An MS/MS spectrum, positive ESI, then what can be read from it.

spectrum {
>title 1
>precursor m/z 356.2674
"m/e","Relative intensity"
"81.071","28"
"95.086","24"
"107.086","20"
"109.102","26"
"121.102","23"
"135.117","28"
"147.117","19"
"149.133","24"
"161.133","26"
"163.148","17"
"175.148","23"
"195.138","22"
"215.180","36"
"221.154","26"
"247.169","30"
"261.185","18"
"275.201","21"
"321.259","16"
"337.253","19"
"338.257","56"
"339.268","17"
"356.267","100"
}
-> Best ion formula, uncertain: C24H35O2+. The selected precursor is its M+1 isotope peak. (p = 0.64). It comes off at 16.2 min.

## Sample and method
Source: Mus musculus
MS platform: Q-Exactive
Study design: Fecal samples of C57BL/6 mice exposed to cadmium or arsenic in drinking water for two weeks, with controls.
Sample metadata: material: feces; time: 2 weeks exposure; strain: C57BL/6; method: nanoLC Q-Exactive positive DDA; medium: drinking water
Dataset: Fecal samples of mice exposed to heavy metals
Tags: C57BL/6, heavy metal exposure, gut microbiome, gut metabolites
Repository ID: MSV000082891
